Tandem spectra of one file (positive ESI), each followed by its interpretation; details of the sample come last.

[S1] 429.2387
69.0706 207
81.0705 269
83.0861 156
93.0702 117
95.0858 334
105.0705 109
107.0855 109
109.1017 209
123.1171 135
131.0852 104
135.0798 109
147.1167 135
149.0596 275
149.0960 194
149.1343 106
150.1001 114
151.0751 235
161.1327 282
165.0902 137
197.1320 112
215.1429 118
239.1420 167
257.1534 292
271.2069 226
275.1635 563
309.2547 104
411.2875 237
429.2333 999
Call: Low-mass fragments fit 161.1327 C12H17+, 149.0960 C10H13O+, 147.1167 C11H15+, 123.1171 C9H15+, 109.1017 C8H13+, 107.0855 C8H11+, 105.0705 C8H9+, 95.0858 C7H11+, 93.0702 C7H9+, 83.0861 C6H11+, 81.0705 C6H9+. No confident formula. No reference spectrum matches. tR 5.8 min.

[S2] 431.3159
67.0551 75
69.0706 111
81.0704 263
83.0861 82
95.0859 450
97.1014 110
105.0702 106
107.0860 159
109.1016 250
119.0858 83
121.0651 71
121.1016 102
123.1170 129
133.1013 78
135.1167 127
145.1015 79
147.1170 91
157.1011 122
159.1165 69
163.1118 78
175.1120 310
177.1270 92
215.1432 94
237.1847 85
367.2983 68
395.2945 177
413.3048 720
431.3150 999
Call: Tentatively 3beta-hydroxycholest-5-en-7-one-26-oate, CC(CCCC(C)C1CCC2C3C(=O)C=C4CC(O)CCC4(C)C3CCC12C)C(=O)O (C27H42O4, [M+H]+). Likely class: Steroids and steroid derivatives. tR 5.9 min.
Chance of each structure for C27H42O4 [M+H]+: 3beta-hydroxycholest-5-en-7-one-26-oate, CC(CCCC(C)C1CCC2C3C(=O)C=C4CC(O)CCC4(C)C3CCC12C)C(=O)O (0.60) | CC1CCC(C(C)C2CCC3C4=CC(=O)C5CC(O)CCC5(C)C4CCC32C)OC1O (0.04) | other (0.36)
Peaks: 431.3150 C27H43O4+ (precursor) | 413.3048 C27H41O3+ (loss of H2O) | 395.2945 C27H39O2+ (loss of 2 H2O) | 237.1847 C15H25O2+ | 215.1432 C15H19O+ | 177.1270 C12H17O+ | 175.1120 C12H15O+ | 163.1118 C11H15O+ | 159.1165 C12H15+ | 157.1011 C12H13+ | 147.1170 C11H15+ | 145.1015 C11H13+ | 135.1167 C10H15+ | 133.1013 C10H13+ | 123.1170 C9H15+ | 121.1016 C9H13+ | 121.0651 C8H9O+ | 119.0858 C9H11+ | 109.1016 C8H13+ | 107.0860 C8H11+ | 105.0702 C8H9+ | 97.1014 C7H13+ | 95.0859 C7H11+ | 83.0861 C6H11+ | 81.0704 C6H9+ | 69.0706 C5H9+ | 67.0551 C5H7+

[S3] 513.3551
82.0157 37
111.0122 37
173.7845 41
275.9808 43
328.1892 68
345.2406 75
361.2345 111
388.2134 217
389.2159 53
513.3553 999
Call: C30H50NaO5+; most likely C30H50O5 as [M+Na]+. No structure assigned. tR 5.9 min.

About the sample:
Sample origin: Rattus norvegicus
Instrument: Q Exactive
Preparation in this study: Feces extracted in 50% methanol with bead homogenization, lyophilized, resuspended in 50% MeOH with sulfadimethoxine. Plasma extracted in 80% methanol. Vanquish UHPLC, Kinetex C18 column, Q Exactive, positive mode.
Sample: latitude and longitude as deposited: 42.06 N, 87.67 W; extract: methanol-water methanol-water (1:1); time: time point 4; method: C18 reverse phase, positive mode, Q Exactive; material: feces; treatment: prebiotic diet (GOS and polydextrose); strain: Sprague Dawley; sleep: sleep deprivation
Dataset: ONR Primary - Stool and Plasma
Accession: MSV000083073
